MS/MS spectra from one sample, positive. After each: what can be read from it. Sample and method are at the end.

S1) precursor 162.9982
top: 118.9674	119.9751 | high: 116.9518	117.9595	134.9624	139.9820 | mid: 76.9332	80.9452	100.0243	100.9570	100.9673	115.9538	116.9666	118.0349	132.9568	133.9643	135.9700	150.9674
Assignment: Reads as inorganic or metal-containing ion. Estimated probability 0.80. Retention 0.5 min.

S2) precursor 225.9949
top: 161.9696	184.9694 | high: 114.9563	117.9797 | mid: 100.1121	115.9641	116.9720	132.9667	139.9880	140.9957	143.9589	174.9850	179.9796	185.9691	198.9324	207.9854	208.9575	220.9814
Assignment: Reads as inorganic or metal-containing ion. Estimated probability 0.80. Retention 0.5 min.

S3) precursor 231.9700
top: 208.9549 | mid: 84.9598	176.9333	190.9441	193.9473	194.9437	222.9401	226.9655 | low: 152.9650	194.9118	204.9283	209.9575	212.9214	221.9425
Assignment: Reads as inorganic or metal-containing ion. Estimated probability 0.80. Retention 0.6 min.

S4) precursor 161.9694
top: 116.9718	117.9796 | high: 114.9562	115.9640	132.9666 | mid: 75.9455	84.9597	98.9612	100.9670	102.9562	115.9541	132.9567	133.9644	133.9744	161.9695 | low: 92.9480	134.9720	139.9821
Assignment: Reads as inorganic or metal-containing ion. Estimated probability 0.80. Retention 0.6 min.

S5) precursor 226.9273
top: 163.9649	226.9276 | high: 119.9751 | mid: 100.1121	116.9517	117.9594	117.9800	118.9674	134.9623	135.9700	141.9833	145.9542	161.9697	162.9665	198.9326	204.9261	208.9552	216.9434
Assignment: Reads as inorganic or metal-containing ion. Estimated probability 0.65. Retention 0.6 min.

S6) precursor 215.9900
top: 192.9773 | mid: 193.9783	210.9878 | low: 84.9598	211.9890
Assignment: Reads as inorganic or metal-containing ion. Estimated probability 0.80. Retention 0.6 min.

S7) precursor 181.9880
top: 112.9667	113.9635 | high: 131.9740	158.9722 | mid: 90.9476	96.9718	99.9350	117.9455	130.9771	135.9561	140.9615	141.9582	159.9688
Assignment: Reads as inorganic or metal-containing ion. Estimated probability 0.80. Retention 0.6 min.

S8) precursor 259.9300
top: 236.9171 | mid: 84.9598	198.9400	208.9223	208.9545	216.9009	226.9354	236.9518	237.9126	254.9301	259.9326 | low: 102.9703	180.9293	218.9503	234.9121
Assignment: Reads as inorganic or metal-containing ion. Estimated probability 0.80. Retention 0.6 min.

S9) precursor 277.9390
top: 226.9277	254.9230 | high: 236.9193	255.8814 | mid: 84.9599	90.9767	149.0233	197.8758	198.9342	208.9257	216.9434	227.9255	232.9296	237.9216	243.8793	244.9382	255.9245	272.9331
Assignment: Reads as inorganic or metal-containing ion. Estimated probability 0.80. Retention 0.6 min.

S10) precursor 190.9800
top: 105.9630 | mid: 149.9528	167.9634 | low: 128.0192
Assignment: Reads as inorganic or metal-containing ion. Estimated probability 0.80. Retention 0.6 min.

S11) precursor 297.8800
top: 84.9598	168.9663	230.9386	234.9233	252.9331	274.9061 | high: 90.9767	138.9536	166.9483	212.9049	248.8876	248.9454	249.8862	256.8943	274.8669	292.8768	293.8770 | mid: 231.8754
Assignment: Reads as inorganic or metal-containing ion. Estimated probability 0.80. Retention 0.6 min.

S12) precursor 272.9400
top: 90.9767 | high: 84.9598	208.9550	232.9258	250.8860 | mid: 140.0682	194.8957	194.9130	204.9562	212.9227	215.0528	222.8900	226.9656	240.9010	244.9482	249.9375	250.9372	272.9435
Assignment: Reads as inorganic or metal-containing ion. Estimated probability 0.65. Retention 0.6 min.

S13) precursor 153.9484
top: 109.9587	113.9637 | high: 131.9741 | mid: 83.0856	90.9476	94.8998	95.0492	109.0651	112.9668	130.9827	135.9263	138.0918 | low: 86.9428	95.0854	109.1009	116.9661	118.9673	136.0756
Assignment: Reads as inorganic or metal-containing ion. Estimated probability 0.80. Retention 0.6 min.

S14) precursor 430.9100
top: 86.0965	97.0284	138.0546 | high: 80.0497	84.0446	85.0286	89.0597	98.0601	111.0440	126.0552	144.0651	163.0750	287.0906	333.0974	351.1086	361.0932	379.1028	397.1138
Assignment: Reads as inorganic or metal-containing ion. This scan alone may not settle the call. Estimated probability 0.72. Retention 0.6 min.

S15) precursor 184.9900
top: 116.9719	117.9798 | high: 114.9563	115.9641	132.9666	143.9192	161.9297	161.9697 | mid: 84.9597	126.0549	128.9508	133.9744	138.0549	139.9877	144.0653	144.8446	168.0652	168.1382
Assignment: Reads as inorganic or metal-containing ion. This scan alone may not settle the call. Estimated probability 0.78. Retention 0.6 min.

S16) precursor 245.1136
top: 245.1123 [C10H17N2O5+ (precursor)] | high: 86.0965 [C5H12N+]	186.1000 | mid: 85.0285 [C4H5O2+]	95.0605 [C5H7N2+]	124.0756 [C7H10NO+]	126.0550 [C6H8NO2+]	138.1025	200.0490	203.1021 [C8H15N2O4+ (loss of C2H2O)]	228.1391	230.0892 [C9H14N2O5+•] | low: 84.0807 [C5H10N+]	100.1117 [C6H14N+]	110.0597 [C6H8NO+]	112.0753 [C6H10NO+]	137.0705 [C7H9N2O+]	199.1075 [C9H15N2O3+ (loss of CH2O2)]
Assignment: Tentatively Palythine, COC1=C(N)CC(O)(CO)CC1=NCC(=O)O (C10H16N2O5, [M+H]+). Estimated probability 0.62. Retention 0.7 min.
Candidates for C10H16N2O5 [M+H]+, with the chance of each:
  Palythine, COC1=C(N)CC(O)(CO)CC1=NCC(=O)O (0.62)
  not listed (0.38)

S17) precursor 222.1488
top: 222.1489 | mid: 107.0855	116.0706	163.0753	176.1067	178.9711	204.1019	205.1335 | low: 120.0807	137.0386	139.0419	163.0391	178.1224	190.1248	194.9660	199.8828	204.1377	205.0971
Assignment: Ion formula probably C13H20NO2+. This scan alone may not settle the call. Retention 0.7 min.

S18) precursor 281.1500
top: 281.1501 [C14H21N2O4+ (precursor)] | mid: 147.0917 [C9H11N2+]	222.9617	245.1286 [C14H17N2O2+ (loss of 2 H2O)]	263.1024	263.1388 [C14H19N2O3+ (loss of H2O)]	264.0837	264.1198 | low: 136.0750 [C8H10NO+]	165.1025 [C9H13N2O+]	178.0854 [C10H12NO2+]	218.1179 [C13H16NO2+ (loss of CH5NO2)]	222.1485 [C13H20NO2+ (loss of CHNO2)]	236.0901	236.1275 [C13H18NO3+ (loss of CH3NO)]	237.1237 [C12H17N2O3+ (loss of C2H4O)]	249.1233 [C13H17N2O3+ (loss of CH4O)]	264.1614
Assignment: Ion formula probably C14H21N2O4+. Estimated probability 0.90. Retention 0.7 min.

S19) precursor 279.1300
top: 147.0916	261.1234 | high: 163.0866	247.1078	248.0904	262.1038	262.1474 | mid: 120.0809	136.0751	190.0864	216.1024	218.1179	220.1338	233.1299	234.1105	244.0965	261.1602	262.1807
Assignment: Losses from the precursor: NH3 to 262.1038. Low-mass fragments fit 120.0809 C8H10N+. Possible markers: 120.0809 (phenylalanine immonium). Retention 0.7 min.

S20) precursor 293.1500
top: 293.1504 [C15H21N2O4+ (precursor)] | mid: 230.1174 [C14H16NO2+ (loss of CH5NO2)]	247.1449 [C14H19N2O2+ (loss of CH2O2)]	258.1125 [C15H16NO3+ (loss of H2O + NH3)]	261.1228 [C14H17N2O3+ (loss of CH4O)]	275.1028	275.1391 [C15H19N2O3+ (loss of H2O)]	276.1199 | low: 120.0811 [C8H10N+]	124.0755 [C7H10NO+]	162.0913 [C10H12NO+]	204.1022 [C12H14NO2+ (loss of C3H7NO2)]	243.1132 [C14H15N2O2+ (loss of CH6O2)]	248.0925 [C13H14NO4+ (loss of C2H7N)]	248.1285 [C14H18NO3+ (loss of CH3NO)]	249.1235 [C13H17N2O3+ (loss of C2H4O)]	276.0880	277.1182 [C14H17N2O4+ (loss of CH4)]
Assignment: Ion formula probably C15H21N2O4+. Estimated probability 0.63. Retention 0.7 min.

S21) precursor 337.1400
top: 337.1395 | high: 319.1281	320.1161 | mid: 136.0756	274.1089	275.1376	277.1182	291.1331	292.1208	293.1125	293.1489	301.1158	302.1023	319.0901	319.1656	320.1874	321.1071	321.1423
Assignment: Losses from the precursor: H2O + NH3 to 302.1023. Retention 0.7 min.

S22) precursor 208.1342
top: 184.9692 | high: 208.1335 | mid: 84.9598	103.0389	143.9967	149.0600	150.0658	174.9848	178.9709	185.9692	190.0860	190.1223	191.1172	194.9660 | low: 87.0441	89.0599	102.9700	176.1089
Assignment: Ion formula probably C12H18NO2+. Much of the strong signal is not assigned to this ion. Retention 0.7 min.

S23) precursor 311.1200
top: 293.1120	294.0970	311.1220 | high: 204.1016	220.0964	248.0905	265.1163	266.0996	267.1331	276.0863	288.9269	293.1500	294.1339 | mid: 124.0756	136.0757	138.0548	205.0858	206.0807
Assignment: Losses from the precursor: CH3NO to 266.0996. Low-mass fragments fit 136.0757 C8H10NO+. Possible markers: 136.0757 (tyrosine immonium). Retention 0.7 min.

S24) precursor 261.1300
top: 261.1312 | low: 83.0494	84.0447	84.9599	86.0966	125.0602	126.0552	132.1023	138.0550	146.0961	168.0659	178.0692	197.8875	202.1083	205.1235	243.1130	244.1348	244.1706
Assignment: Low-mass fragments fit 83.0494 C5H7O+. Retention 0.7 min.

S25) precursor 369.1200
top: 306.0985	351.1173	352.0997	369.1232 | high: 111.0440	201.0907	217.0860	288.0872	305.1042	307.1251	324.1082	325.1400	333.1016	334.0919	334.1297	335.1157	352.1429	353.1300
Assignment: Reads as metal adduct ion. Estimated probability 0.52. Retention 0.7 min.

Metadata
Source given for the study: environmental samples
Instrument: Q Exactive
Preparation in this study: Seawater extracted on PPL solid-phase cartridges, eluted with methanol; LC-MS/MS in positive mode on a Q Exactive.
Method: positive mode
Extract: PPL solid-phase extraction
Material: seawater dissolved organic matter
Data set: Marine DOM Hawaii K-Bay Survey
MassIVE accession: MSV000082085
